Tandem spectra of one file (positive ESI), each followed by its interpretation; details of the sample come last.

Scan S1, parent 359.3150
strong (>30%): 79.0541 [C6H7+] 71.0849 [C5H11+] 67.0536 [C5H7+] 57.0702 [C4H9+]
medium (5-30%): 275.0978 207.0918 144.0154
weak (<5%): 77.0368
Interpretation: Tentatively the lipid MG 18:0 (C21H42O4, [M+H]+). tR 7.5 min.

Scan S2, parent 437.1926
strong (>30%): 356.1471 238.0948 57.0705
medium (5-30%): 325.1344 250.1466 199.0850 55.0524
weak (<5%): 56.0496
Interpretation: Tentative composition C24H30NaO6+. This scan alone may not settle the call. tR 7.5 min.

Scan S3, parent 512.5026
strong (>30%): 57.0699 [C4H9+]
medium (5-30%): 283.2624 [C18H35O2+] 274.2703 257.2643 235.1082 221.1320 147.9989 145.0620 122.1037 100.1097 98.9845 95.0853 [C7H11+] 89.0593 88.0755 86.0941 84.0803 83.0856 [C6H11+] 73.0280 [C3H5O2+] 71.0847 [C5H11+] 59.0480
weak (<5%): 284.2675 125.0006 70.0651
Interpretation: Tentative composition C32H66NO3+. tR 7.4 min.

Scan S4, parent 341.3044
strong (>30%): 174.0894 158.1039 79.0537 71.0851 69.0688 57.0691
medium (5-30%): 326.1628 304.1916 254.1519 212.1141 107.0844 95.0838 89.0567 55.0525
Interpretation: C21H41O3+; most likely C21H40O3 as [M+H]+. No structure assigned. tR 7.5 min.

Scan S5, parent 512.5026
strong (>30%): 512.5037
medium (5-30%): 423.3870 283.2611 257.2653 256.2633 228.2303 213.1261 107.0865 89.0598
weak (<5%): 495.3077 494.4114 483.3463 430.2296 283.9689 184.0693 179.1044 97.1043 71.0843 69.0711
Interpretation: The ion is C32H66NO3+. This scan alone may not settle the call. tR 7.4 min.

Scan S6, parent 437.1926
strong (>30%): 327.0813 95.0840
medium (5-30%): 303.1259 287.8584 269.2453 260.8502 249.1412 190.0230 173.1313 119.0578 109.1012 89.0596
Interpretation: Tentative composition C24H30NaO6+. This scan alone may not settle the call. tR 7.5 min.

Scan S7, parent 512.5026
strong (>30%): 512.5027 [C32H66NO3+ (precursor)]
medium (5-30%): 283.2621 [C18H35O2+] 256.2626 [C16H34NO+]
weak (<5%): 457.7661 424.1753 393.9452 320.2158 319.2787 287.2408 257.2640 256.9240 237.1063 184.0685 133.0845 89.0598 75.0440 [C3H7O2+]
Interpretation: The ion is C32H66NO3+. This scan alone may not settle the call. tR 7.4 min.

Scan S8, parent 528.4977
strong (>30%): 166.0618 95.0851 [C7H11+] 71.0856 [C5H11+] 67.0540 [C5H7+] 57.0696 [C4H9+]
medium (5-30%): 375.1383 283.2675 265.0591 242.2456 166.9463 148.0086 142.9406 137.9185 111.1181 86.1031 85.1006 [C6H13+] 81.0687 70.0650 60.0437 56.0489
weak (<5%): 268.1335 172.0870 103.9843 55.0550 [C4H7+]
Interpretation: Tentative composition C32H66NO4+. tR 7.5 min.
Ranked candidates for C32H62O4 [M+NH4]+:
- 16-hexadecanoyloxyhexadecanoic acid, CCCCCCCCCCCCCCCC(=O)OCCCCCCCCCCCCCCCC(=O)O: 4%
- 25-heptoxy-25-oxopentacosanoic acid, CCCCCCCOC(=O)CCCCCCCCCCCCCCCCCCCCCCCC(=O)O: 3%
- 4-tetradecanoyloxybutyl tetradecanoate, CCCCCCCCCCCCCC(=O)OCCCCOC(=O)CCCCCCCCCCCCC: 3%
- not listed: 90%

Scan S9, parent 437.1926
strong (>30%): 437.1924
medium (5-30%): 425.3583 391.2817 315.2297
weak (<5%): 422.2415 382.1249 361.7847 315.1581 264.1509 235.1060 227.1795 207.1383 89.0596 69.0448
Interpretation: Tentative composition C24H30NaO6+. This scan alone may not settle the call. tR 7.4 min.

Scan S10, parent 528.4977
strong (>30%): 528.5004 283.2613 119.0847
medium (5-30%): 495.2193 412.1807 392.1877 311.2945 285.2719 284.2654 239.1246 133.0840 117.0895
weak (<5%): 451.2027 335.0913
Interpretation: Tentative composition C32H66NO4+. This scan alone may not settle the call. tR 7.4 min.

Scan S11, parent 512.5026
strong (>30%): 283.2617 [C18H35O2+] 88.0756 71.0845 [C5H11+] 57.0693 [C4H9+]
medium (5-30%): 427.3159 281.1181 257.2692 184.0727 112.1190 102.0909 95.0860 [C7H11+] 85.1005 [C6H13+] 85.0656 [C5H9O+] 81.0683 73.0296 70.0658 69.0683 58.0654
weak (<5%): 405.8969 274.2796
Interpretation: Tentative composition C32H66NO3+. This scan alone may not settle the call. tR 7.4 min.

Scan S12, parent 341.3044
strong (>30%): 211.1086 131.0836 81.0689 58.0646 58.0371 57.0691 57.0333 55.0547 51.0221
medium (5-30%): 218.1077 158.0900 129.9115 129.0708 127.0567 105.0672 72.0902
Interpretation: Tentative composition C21H41O3+. Much of the strong signal is not assigned to this ion. tR 7.5 min.

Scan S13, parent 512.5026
strong (>30%): 283.2620 [C18H35O2+] 102.0906 [C5H12NO+] 95.0855 [C7H11+] 71.0847 [C5H11+] 57.0692 [C4H9+]
medium (5-30%): 306.1132 275.2712 121.0643 [C8H9O+] 112.1116 [C7H14N+] 98.0205 89.0731 89.0596 88.0759 [C4H10NO+] 70.0635 69.0681 67.0557 55.0540 [C4H7+] 55.0420
weak (<5%): 471.2224 284.9217 106.0860 100.1132 57.0322
Interpretation: The ion is C32H66NO3+. This scan alone may not settle the call. tR 7.4 min.

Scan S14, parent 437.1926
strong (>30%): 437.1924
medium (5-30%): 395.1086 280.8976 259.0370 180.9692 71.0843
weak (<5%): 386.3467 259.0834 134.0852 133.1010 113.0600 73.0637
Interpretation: Tentative composition C24H30NaO6+. This scan alone may not settle the call. tR 7.5 min.

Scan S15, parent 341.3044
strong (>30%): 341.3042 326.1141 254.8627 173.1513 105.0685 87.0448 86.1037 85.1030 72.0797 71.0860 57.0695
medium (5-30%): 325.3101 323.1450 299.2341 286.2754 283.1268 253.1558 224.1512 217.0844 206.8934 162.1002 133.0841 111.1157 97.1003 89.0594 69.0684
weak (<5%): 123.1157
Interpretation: The ion is C21H41O3+. tR 7.5 min.

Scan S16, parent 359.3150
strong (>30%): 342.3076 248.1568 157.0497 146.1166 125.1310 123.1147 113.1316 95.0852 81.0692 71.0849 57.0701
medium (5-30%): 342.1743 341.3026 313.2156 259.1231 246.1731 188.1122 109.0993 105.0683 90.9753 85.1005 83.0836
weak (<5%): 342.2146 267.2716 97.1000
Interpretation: C21H43O4+; most likely C21H42O4 as [M+H]+. No structure assigned. tR 7.5 min.

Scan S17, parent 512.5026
strong (>30%): 88.0757 [C4H10NO+] 57.0702 [C4H9+]
medium (5-30%): 389.3044 284.2633 264.0635 256.2616 212.2384 184.1099 180.0918 120.0555 97.0636 88.0370 83.0857 [C6H11+] 83.0104 71.0844 70.0653 [C4H8N+] 69.0689 [C5H9+] 55.0549 [C4H7+]
weak (<5%): 200.9584
Interpretation: The ion is C32H66NO3+. This scan alone may not settle the call. tR 7.4 min.

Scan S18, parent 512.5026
strong (>30%): 512.5032 [C32H66NO3+ (precursor)]
medium (5-30%): 380.2865 311.2962 259.1279 256.2621 [C16H34NO+] 133.0848 109.1011 [C8H13+] 102.0729 97.1011 [C7H13+] 57.0691 [C4H9+] 57.0329 [C3H5O+]
weak (<5%): 407.2178 328.2344 292.1907 284.2938 [C18H38NO+] 284.2619 283.2608 269.2623 228.2348 186.0774 178.1154 101.0714
Interpretation: Tentative composition C32H66NO3+. tR 7.4 min.
Ranked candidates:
- N-(1,1-dihydroxyhexadecyl)hexadecanamide, CCCCCCCCCCCCCCCC(=O)NC(O)(O)CCCCCCCCCCCCCCC as [M+H]+: 5%
- Palmitic anhydride, CCCCCCCCCCCCCCCC(=O)OC(=O)CCCCCCCCCCCCCCC as [M+NH4]+: 4%
- not listed: 91%

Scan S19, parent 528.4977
strong (>30%): 283.2629 [C18H35O2+] 67.0552 57.0695 [C4H9+]
medium (5-30%): 284.2681 119.0855 [C9H11+] 107.0874 98.0685 97.1007 [C7H13+] 88.0757 85.1005 [C6H13+] 82.0729 72.0883 71.0848 [C5H11+] 70.0714 69.0694 [C5H9+] 58.0735 57.0320 55.0546 [C4H7+] 55.0170 [C3H3O+]
weak (<5%): 109.1029 84.0842
Interpretation: Tentative composition C32H66NO4+. tR 7.4 min.

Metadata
Source: Tunicata
MS platform: 6545 Q-TOF LC/MS
Preparation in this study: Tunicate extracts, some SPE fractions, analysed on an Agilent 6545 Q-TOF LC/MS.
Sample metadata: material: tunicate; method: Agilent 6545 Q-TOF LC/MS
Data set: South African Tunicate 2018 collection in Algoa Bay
